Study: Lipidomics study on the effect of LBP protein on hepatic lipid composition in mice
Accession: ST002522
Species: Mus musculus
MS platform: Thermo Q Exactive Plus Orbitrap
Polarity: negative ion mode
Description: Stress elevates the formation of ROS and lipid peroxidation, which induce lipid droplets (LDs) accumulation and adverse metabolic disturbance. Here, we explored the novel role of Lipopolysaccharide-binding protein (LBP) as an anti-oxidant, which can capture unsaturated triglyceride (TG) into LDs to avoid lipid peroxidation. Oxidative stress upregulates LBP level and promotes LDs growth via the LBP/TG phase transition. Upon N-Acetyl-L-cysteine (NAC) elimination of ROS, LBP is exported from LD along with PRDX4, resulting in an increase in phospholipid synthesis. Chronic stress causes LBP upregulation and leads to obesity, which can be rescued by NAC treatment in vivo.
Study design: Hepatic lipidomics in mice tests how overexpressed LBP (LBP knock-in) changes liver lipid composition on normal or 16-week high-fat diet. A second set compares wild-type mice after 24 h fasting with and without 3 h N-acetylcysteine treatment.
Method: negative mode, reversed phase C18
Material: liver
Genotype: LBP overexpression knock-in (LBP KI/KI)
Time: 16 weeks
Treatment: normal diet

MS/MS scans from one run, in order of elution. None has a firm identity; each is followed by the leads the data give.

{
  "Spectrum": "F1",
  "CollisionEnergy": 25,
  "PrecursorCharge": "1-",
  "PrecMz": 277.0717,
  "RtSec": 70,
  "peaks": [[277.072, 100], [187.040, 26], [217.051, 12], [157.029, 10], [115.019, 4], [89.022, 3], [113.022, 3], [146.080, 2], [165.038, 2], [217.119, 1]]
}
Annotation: Neutral losses: C2H4O2 to 217.051, C6H10O5 to 115.019. No formula scored well. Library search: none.

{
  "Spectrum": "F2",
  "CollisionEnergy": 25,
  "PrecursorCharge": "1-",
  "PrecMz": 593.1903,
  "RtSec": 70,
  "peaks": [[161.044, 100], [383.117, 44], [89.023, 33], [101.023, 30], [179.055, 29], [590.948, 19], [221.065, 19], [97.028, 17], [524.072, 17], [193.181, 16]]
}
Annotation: Tentative composition C21H37O19-.
Annotated peaks: 383.117 C14H23O12-; 221.065 C8H13O7-; 179.055 C6H11O6-; 161.044 C6H9O5-; 97.028 C5H5O2-

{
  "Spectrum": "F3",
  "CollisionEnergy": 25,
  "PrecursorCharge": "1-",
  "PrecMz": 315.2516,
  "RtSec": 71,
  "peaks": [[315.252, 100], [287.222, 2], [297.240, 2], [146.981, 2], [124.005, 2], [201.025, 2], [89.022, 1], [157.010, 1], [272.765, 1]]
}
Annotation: Tentative composition C18H35O4-. A better scan would help confirm this.

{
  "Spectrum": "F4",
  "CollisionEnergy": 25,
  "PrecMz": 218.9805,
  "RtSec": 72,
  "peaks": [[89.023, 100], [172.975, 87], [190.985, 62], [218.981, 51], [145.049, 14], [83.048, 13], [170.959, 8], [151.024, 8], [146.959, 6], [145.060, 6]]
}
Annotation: Likely inorganic or metal-containing ion.

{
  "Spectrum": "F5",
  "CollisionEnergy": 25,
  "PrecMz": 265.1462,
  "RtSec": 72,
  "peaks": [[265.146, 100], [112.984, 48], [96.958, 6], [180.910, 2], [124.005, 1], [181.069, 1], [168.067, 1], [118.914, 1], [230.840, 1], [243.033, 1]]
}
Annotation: Likely inorganic or metal-containing ion. The spectrum may be mixed.

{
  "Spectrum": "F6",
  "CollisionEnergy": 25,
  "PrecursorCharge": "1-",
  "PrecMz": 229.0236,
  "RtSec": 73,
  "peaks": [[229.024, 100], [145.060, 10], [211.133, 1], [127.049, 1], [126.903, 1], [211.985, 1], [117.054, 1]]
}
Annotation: Likely inorganic or metal-containing ion. A better scan would help confirm this.

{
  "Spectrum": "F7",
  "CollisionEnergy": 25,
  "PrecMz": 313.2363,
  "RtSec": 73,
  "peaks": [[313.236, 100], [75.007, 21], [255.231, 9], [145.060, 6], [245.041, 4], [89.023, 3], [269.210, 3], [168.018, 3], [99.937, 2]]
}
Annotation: Composition C18H33O4-; not identified further. A better scan would help confirm this.

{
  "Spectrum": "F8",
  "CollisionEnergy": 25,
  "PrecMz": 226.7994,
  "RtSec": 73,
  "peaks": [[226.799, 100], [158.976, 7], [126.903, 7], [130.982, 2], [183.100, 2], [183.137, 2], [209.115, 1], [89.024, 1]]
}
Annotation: Likely inorganic or metal-containing ion.

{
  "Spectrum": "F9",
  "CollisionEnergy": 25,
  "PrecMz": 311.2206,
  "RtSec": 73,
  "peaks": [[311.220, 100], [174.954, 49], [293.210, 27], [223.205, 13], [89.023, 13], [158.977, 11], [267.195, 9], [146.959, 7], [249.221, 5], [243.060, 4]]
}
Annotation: Tentative composition C18H31O4-.
Annotated peaks: 311.220 precursor; 293.210 C18H29O3- (loss of H2O); 267.195 C16H27O3- (loss of C2H4O); 249.221 C17H29O- (loss of CH2O3); 223.205 C15H27O- (loss of C3H4O3); 89.023 C3H5O3-

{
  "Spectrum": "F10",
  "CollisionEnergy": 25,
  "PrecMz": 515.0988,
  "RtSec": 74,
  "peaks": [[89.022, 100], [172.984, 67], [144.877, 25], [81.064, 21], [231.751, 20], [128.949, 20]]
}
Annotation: Likely inorganic or metal-containing ion.

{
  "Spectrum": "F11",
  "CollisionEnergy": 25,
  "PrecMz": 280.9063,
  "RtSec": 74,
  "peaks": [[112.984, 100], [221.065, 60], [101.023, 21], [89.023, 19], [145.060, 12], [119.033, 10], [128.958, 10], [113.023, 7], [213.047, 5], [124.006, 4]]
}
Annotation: Likely inorganic or metal-containing ion. A better scan would help confirm this. The spectrum may be mixed.

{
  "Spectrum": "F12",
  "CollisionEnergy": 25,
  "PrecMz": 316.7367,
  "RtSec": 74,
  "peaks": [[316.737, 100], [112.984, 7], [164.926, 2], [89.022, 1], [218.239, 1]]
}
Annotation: Likely inorganic or metal-containing ion.

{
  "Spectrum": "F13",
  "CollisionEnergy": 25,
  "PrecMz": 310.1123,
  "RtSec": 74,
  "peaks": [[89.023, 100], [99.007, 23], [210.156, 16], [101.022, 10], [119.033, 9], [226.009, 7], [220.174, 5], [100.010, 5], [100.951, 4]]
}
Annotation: Tentative composition C11H20NO9-.
Annotated peaks: 119.033 C4H7O4-; 89.023 C3H5O3-

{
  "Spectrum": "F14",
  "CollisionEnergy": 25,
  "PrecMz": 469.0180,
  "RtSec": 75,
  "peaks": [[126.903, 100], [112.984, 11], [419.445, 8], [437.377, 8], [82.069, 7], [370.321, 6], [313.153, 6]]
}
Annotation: Likely inorganic or metal-containing ion. A better scan would help confirm this.

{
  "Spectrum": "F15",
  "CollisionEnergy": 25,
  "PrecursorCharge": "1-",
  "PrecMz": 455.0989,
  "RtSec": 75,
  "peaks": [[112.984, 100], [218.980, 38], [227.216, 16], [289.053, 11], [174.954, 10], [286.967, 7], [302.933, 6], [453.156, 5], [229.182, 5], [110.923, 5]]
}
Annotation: Ranked ion formulas (unconfirmed): C22H20FN4O2S2- (score 0.21, explains 62%). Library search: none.

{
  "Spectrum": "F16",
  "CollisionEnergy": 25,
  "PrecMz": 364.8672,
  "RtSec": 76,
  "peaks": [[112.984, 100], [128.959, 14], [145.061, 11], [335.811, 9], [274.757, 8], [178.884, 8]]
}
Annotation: Likely inorganic or metal-containing ion.

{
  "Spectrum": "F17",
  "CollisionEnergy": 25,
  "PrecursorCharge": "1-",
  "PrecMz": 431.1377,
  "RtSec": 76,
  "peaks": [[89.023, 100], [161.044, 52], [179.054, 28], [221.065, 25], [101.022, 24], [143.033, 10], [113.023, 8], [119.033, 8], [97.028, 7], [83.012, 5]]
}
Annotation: Tentative composition C15H27O14-. Some main peaks are unassigned, so the spectrum may be mixed.

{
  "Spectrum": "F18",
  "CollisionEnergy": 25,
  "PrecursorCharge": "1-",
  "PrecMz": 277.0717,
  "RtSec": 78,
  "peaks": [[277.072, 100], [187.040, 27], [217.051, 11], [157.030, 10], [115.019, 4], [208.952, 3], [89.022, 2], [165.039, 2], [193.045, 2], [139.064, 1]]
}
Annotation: Neutral losses: C2H4O2 to 217.051, C6H10O5 to 115.019. No formula scored well. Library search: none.

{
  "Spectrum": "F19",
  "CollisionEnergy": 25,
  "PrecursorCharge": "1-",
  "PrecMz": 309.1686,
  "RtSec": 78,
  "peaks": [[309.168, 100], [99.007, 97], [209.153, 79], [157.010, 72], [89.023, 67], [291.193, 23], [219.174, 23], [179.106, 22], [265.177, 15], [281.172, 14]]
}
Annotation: Tentative composition C17H25O5-. This spectrum alone may not be enough to confirm it.
Annotated peaks: 309.168 precursor; 219.174 C15H23O- (loss of C2H2O4); 209.153 C13H21O2-; 179.106 C11H15O2-; 99.007 C4H3O3-; 89.023 C3H5O3-

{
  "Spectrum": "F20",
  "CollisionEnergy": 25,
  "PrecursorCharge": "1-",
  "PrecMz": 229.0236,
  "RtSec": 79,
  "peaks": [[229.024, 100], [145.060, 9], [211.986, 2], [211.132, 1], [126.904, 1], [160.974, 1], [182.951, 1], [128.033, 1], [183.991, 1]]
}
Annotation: Likely inorganic or metal-containing ion. A better scan would help confirm this.

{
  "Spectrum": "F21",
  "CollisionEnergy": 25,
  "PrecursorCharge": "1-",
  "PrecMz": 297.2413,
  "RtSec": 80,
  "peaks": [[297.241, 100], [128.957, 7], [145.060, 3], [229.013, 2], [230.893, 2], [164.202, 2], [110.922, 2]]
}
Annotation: Composition C18H33O3-; not identified further. A better scan would help confirm this.

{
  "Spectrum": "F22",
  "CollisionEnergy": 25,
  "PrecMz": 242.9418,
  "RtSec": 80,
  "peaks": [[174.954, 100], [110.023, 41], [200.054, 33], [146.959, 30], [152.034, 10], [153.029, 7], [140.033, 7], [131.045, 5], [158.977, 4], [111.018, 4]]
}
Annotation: Likely inorganic or metal-containing ion. The spectrum may be mixed.

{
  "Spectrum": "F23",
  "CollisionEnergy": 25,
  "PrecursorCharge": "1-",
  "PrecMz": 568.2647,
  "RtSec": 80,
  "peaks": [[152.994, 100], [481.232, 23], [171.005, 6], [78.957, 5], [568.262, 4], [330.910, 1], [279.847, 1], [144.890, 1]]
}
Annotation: Tentatively the lipid LPS 22:6 (C28H44NO9P, [M-H]-).
Annotated peaks: 568.262 precursor; 481.232 C25H38O7P- (loss of C3H5NO2); 171.005 C3H8O6P-; 152.994 C3H6O5P-

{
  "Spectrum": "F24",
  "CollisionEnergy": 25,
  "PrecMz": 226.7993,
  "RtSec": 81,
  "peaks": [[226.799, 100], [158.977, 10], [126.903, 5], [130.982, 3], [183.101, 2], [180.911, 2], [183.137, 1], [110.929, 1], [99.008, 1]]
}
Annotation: Likely inorganic or metal-containing ion.

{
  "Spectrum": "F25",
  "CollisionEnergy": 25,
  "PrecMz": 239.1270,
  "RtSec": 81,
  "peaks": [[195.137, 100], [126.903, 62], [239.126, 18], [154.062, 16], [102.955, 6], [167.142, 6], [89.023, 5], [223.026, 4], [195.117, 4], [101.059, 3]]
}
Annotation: Ion C13H19O4-, likely [M-H]- of C13H20O4; structure open. A better scan would help confirm this.
Annotated peaks: 239.126 precursor; 195.137 C12H19O2- (loss of CO2); 167.142 C11H19O- (loss of C2O3); 154.062 C8H10O3-•; 89.023 C3H5O3-
Possible structures for C13H20O4 [M-H]- (probability): CC(C)CC(=O)C1=C(O)C(CC(C)C)OC1=O 0.06; CC(C)(C)C(=O)C1(O)OC(=O)C=C1C(C)(C)C (in silico) 0.05; other 0.89

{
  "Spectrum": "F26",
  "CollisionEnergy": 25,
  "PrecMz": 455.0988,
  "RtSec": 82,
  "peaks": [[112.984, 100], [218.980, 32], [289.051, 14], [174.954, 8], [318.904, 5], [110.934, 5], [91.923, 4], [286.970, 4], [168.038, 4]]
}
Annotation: Ranked ion formulas (unconfirmed): C12H27N2O12S2- (score 0.18, explains 74%). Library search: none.

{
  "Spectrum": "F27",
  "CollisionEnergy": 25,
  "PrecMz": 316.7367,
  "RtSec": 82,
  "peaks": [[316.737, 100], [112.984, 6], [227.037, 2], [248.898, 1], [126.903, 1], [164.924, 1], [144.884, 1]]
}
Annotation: Likely inorganic or metal-containing ion.

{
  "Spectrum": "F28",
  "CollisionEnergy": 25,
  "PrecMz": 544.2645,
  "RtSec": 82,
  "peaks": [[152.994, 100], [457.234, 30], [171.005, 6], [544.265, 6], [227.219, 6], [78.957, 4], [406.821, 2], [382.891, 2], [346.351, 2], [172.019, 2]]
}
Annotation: Tentatively the lipid LPS 20:4 (C26H44NO9P, [M-H]-).
Annotated peaks: 544.265 precursor; 171.005 C3H8O6P-; 152.994 C3H6O5P-; 78.957 O3P-

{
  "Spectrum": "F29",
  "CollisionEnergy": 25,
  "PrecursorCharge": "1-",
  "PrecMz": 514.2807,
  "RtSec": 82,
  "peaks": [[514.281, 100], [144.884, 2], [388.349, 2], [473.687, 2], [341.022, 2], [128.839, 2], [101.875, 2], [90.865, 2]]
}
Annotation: Tentative composition C26H44NO7S-. A better scan would help confirm this.

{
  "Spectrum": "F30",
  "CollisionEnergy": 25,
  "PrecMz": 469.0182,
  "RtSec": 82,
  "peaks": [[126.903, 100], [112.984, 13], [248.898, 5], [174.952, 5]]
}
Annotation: Likely inorganic or metal-containing ion.

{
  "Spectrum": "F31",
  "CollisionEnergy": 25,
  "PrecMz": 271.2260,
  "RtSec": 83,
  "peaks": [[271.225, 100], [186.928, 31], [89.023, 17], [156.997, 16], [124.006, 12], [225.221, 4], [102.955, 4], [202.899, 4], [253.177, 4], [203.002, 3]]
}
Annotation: Tentative composition C16H31O3-. A better scan would help confirm this. The spectrum may be mixed.

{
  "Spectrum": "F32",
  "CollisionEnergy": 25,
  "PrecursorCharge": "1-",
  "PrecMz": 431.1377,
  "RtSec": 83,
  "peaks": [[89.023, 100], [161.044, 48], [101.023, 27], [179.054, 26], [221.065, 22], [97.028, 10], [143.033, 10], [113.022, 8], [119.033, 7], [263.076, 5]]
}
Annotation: Tentative composition C15H27O14-.
Annotated peaks: 263.076 C10H15O8-; 221.065 C8H13O7-; 179.054 C6H11O6-; 161.044 C6H9O5-; 143.033 C6H7O4-; 101.023 C4H5O3-; 97.028 C5H5O2-

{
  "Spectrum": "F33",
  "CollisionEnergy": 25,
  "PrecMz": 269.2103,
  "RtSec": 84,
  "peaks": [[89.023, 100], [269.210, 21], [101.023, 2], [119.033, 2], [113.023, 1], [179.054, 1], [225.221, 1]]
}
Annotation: Tentative composition C16H29O3-. A better scan would help confirm this. Some main peaks are unassigned, so the spectrum may be mixed. The spectrum may be mixed.

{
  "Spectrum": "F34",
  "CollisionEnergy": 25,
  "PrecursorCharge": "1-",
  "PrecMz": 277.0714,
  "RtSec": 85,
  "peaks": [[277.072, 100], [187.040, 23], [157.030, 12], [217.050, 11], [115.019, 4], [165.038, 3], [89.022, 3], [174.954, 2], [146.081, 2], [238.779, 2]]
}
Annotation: Neutral losses: C2H4O2 to 217.050, C6H10O5 to 115.019. No formula scored well. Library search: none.
